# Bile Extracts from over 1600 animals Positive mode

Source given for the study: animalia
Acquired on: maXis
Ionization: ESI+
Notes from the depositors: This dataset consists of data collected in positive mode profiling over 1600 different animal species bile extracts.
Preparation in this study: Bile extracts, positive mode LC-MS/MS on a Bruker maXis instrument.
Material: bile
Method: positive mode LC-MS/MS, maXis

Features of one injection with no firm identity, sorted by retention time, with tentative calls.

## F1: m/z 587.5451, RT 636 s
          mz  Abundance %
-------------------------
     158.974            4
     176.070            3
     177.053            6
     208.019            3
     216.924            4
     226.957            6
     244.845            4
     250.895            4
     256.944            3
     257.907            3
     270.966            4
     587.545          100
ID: Likely inorganic or metal-containing ion. A better scan would help confirm this. (p = 0.78)

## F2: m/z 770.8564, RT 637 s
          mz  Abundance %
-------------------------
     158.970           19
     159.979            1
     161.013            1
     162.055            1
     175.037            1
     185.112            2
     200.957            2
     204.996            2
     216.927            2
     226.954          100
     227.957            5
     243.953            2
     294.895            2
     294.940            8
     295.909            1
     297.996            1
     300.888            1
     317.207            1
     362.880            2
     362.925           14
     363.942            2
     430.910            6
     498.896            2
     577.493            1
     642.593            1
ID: Reads as salt cluster ion (C11H7O18F6Na10+). A better scan would help confirm this. (p = 0.85)

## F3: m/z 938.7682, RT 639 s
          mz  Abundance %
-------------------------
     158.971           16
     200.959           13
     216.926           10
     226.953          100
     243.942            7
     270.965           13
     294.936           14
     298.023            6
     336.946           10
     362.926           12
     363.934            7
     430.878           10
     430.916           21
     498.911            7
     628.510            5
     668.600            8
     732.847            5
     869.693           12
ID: Reads as salt cluster ion (C10H17O27P2Na10K2+). A better scan would help confirm this. (p = 0.69)

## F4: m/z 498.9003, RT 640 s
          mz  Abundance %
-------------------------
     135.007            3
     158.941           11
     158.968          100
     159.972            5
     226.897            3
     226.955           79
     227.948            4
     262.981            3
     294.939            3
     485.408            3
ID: Likely inorganic or metal-containing ion. (p = 0.80)

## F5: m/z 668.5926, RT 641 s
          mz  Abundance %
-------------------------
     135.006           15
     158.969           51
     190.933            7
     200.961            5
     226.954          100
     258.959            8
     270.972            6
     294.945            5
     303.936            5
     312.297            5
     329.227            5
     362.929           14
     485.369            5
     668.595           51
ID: Likely inorganic or metal-containing ion. (p = 0.80)

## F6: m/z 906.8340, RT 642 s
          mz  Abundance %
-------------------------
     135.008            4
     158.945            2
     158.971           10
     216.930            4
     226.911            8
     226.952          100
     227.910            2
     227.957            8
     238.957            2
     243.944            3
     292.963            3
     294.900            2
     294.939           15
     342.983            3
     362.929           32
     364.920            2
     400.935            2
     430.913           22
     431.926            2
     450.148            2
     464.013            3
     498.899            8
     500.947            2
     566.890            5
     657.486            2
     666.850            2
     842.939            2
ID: Reads as salt cluster ion (C13H9O22F6Na12+). A better scan would help confirm this. (p = 0.79)

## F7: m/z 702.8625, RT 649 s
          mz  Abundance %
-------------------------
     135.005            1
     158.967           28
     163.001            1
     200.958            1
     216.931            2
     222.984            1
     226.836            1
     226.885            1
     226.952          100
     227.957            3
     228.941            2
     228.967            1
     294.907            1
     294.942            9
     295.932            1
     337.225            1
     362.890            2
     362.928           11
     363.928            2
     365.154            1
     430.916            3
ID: Reads as salt cluster ion (C7H14O21P2Na9+). A better scan would help confirm this. (p = 0.78)

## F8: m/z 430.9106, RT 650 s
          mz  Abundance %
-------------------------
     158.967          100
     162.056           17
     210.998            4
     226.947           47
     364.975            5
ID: Likely inorganic or metal-containing ion. A better scan would help confirm this. (p = 0.78)
